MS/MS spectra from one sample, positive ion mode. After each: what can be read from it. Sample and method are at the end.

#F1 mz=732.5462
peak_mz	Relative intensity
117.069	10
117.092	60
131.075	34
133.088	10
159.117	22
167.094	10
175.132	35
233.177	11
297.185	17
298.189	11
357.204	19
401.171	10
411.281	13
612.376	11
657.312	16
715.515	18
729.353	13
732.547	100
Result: Best ion formula, uncertain: C36H78NO13+. Class: Organooxygen compounds. Estimated probability 0.57. tR 332 s.
Peak formulas, by exact mass: 117.069 = C9H9+; 117.092 = C6H13O2+; 159.117 = C12H15+; 167.094 = C9H13NO2+•; 175.132 = C9H19O3+; 233.177 = C15H23NO+•; 297.185 = C20H25O2+; 357.204 = C22H29O4+; 715.515 = C36H75O13+ loss of NH3; 732.547 = C36H78NO13+ (precursor)

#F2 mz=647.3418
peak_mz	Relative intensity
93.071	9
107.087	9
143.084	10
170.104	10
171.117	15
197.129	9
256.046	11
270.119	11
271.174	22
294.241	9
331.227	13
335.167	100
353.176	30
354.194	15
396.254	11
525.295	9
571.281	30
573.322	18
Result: Best ion formula, uncertain: C35H51O11+. A better scan would help confirm this. Estimated probability 0.70. tR 320 s.
Peak formulas, by exact mass: 93.071 = C7H9+; 171.117 = C13H15+; 331.227 = C21H31O3+; 335.167 = C15H27O8+; 353.176 = C22H25O4+

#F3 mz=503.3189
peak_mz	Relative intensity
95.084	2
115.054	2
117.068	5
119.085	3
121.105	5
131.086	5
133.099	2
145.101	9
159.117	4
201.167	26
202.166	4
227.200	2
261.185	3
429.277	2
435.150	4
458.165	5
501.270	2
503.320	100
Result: Low-mass fragments fit 159.117 C12H15+, 145.101 C11H13+, 119.085 C9H11+, 115.054 C9H7+. No confident formula. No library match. tR 336 s.

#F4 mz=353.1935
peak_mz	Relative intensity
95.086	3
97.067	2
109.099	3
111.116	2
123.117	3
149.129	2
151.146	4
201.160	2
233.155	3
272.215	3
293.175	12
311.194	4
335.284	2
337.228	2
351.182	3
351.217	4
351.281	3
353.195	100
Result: Best ion formula, uncertain: C17H30NaO6+. tR 332 s.

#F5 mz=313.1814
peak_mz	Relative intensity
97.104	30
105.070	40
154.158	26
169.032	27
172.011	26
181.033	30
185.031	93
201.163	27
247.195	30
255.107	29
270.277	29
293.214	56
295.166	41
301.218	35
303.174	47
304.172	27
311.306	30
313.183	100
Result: Low-mass fragments fit 105.070 C8H9+. No confident formula. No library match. tR 318 s.

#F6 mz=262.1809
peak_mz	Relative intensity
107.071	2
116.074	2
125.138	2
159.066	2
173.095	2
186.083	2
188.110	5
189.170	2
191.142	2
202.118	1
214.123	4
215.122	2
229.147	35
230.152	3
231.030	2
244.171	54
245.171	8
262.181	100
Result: Best ion formula, uncertain: C16H24NO2+. A better scan would help confirm this. tR 334 s.

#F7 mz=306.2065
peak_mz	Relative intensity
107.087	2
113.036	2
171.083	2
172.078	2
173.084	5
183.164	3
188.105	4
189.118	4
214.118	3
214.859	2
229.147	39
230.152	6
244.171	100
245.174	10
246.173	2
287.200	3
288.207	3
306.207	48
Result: The ion is C18H28NO3+. A better scan would help confirm this. tR 336 s.

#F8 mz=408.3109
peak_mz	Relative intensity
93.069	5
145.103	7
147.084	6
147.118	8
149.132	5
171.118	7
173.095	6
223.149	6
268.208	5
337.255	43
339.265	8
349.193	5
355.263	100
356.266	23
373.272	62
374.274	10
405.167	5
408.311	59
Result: [M+NH4]+ of C24H38O4; a weak lead is 7alpha-hydroxy-3-oxo-5beta-cholan-24-oate, CC(CCC(=O)O)C1CCC2C3C(O)CC4CC(=O)CCC4(C)C3CCC12C or something close to it. A better scan would help confirm this. Estimated probability 0.51. tR 324 s.
Peak formulas, by exact mass: 93.069 = C7H9+; 149.132 = C11H17+; 173.095 = C12H13O+; 355.263 = C24H35O2+ loss of 2 H2O + NH3; 373.272 = C24H37O3+ loss of H2O + NH3; 408.311 = C24H42NO4+ (precursor)
Candidates for C24H38O4 [M+NH4]+, with the chance of each: 0.30 3a,7k-chenodeoxy-cholic-acid, CC(CCC(=O)O)C1CCC2C3C(=O)CC4CC(O)CCC4(C)C3CCC12C; 0.11 7alpha-hydroxy-3-oxo-5beta-cholan-24-oate, CC(CCC(=O)O)C1CCC2C3C(O)CC4CC(=O)CCC4(C)C3CCC12C; 0.04 CC(CCC(=O)O)C1CCC2C3CC(=O)C4CC(O)CCC4(C)C3CCC12C; 0.55 something else

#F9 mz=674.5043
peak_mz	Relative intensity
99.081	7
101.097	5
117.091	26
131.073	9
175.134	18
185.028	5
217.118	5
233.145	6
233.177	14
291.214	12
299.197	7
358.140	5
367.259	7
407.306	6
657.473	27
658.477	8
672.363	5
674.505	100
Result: The ion is C33H72NO12+. A better scan would help confirm this. tR 316 s.

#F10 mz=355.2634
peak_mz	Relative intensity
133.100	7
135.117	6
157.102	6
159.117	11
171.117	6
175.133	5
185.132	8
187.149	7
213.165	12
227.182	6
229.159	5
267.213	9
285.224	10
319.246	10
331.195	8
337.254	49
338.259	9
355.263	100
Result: The ion is C24H35O2+. A better scan would help confirm this. Estimated probability 0.95. tR 323 s.
Peak formulas, by exact mass: 135.117 = C10H15+; 157.102 = C12H13+ loss of C12H22O2; 159.117 = C12H15+ loss of C12H20O2; 171.117 = C13H15+ loss of C11H20O2; 185.132 = C14H17+ loss of C10H18O2; 229.159 = C16H21O+ loss of C8H14O; 337.254 = C24H33O+ loss of H2O; 355.263 = C24H35O2+ (precursor)

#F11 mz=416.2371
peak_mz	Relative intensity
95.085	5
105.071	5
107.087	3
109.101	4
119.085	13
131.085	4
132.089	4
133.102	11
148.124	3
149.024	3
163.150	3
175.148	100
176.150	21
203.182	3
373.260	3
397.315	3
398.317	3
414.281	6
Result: C23H34N3O2S+; most likely C23H33N3O2S as [M+H]+. No structure assigned. Estimated probability 0.74. tR 327 s.
Peak formulas, by exact mass: 95.085 = C7H11+; 105.071 = C8H9+; 119.085 = C9H11+; 175.148 = C13H19+
Candidates for C23H33N3O2S [M+H]+, with the chance of each: 0.53 Cc1cc(C(C)(C)C)cc(C)c1CN1CCN(c2ccc(S(N)(=O)=O)cc2)CC1; 0.47 something else

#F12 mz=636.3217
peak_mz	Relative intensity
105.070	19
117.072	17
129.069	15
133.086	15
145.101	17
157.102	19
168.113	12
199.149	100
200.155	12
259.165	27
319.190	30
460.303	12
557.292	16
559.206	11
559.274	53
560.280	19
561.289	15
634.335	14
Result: Losses from the precursor: C2H5NO2 to 561.289. Low-mass fragments fit 145.101 C11H13+, 129.069 C10H9+, 105.070 C8H9+. No confident formula. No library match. tR 315 s.

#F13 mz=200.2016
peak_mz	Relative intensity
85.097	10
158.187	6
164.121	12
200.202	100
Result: Best ion formula, uncertain: C12H26NO+. A better scan would help confirm this. tR 326 s.

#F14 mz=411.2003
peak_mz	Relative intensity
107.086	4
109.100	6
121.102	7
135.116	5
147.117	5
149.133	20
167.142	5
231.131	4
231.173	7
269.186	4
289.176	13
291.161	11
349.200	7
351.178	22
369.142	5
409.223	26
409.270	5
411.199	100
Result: The ion is C19H32NaO8+. A better scan would help confirm this. tR 312 s.

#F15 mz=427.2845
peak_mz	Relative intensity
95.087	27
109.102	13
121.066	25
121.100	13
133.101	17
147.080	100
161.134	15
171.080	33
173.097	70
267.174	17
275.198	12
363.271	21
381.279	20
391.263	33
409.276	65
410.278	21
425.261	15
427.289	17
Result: Best ion formula, uncertain: C27H39O4+. A better scan would help confirm this. tR 327 s.

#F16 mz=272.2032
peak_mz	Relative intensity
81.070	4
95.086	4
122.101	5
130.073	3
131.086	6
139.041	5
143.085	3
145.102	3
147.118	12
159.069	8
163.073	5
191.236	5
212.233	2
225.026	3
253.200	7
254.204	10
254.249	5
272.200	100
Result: Low-mass fragments fit 131.086 C10H11+, 95.086 C7H11+, 81.070 C6H9+. No confident formula. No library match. tR 321 s.

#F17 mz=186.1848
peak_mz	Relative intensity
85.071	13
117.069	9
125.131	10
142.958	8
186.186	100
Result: Best ion formula, uncertain: C11H24NO+. tR 325 s.

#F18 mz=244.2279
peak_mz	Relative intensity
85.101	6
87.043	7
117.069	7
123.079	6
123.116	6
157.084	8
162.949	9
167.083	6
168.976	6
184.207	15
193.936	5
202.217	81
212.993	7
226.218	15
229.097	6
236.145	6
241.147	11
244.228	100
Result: C14H30NO2+; most likely C14H29NO2 as [M+H]+. No structure assigned. Estimated probability 0.80. tR 314 s.
Peak formulas, by exact mass: 85.101 = C6H13+ loss of C8H17NO2; 87.043 = C4H7O2+ loss of C10H23N; 123.079 = C8H11O+ loss of C6H19NO; 123.116 = C9H15+ loss of C5H15NO2; 202.217 = C12H28NO+ loss of C2H2O; 244.228 = C14H30NO2+ (precursor)

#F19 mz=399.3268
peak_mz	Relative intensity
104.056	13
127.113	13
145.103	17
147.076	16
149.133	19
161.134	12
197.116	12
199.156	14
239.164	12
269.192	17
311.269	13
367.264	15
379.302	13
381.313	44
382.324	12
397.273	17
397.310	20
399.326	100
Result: Best ion formula, uncertain: C27H43O2+. tR 331 s.

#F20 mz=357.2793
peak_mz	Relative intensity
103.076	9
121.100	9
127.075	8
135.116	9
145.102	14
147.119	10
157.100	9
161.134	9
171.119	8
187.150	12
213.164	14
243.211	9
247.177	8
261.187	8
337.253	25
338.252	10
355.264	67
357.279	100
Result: The ion is C24H37O2+. tR 321 s.

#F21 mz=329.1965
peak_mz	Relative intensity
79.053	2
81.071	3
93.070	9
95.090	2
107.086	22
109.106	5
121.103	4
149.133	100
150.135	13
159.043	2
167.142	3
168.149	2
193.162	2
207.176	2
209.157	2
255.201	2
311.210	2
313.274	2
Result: C17H29O6+; most likely C17H28O6 as [M+H]+. No structure assigned. Estimated probability 0.88. tR 313 s.
Peak formulas, by exact mass: 93.070 = C7H9+; 107.086 = C8H11+; 149.133 = C11H17+ loss of C6H12O6

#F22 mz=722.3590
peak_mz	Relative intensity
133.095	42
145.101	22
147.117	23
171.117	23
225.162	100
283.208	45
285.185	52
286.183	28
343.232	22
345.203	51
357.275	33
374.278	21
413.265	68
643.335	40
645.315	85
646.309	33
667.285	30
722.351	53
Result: Low-mass fragments fit 171.117 C13H15+, 147.117 C11H15+, 145.101 C11H13+. No confident formula. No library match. tR 326 s.

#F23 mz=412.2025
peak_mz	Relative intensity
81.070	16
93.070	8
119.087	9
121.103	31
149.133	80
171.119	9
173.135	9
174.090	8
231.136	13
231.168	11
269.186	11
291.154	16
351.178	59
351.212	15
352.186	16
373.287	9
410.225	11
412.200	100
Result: Best ion formula, uncertain: C19H32NaO8+. What was isolated is the M+1 isotope of that ion. Estimated probability 0.73. tR 315 s.

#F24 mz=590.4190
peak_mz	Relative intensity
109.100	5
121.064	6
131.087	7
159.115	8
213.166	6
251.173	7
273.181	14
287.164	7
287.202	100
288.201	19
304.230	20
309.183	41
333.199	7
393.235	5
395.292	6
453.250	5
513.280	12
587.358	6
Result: The ion is C38H56NO4+. This ion alone may not settle the call. tR 331 s.

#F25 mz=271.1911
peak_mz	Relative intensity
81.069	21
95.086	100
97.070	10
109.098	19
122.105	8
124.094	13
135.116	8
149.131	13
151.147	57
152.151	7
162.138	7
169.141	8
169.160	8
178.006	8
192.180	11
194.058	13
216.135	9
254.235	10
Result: C15H27O4+; most likely C15H26O4 as [M+H]+. No structure assigned. A better scan would help confirm this. Estimated probability 0.81. tR 334 s.
Peak formulas, by exact mass: 81.069 = C6H9+ loss of C9H18O4; 95.086 = C7H11+ loss of C8H16O4; 135.116 = C10H15+ loss of C5H12O4; 151.147 = C11H19+ loss of C4H8O4

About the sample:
Source: Homo sapiens
MS platform: maXis
Study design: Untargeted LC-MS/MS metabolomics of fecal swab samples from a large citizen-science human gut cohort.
Clinical group: unhealthy (not otherwise specified)
Extract: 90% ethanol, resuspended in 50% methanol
Material: feces
Data set: AmericanGut3K dataset
Keywords: Fecal
Accession: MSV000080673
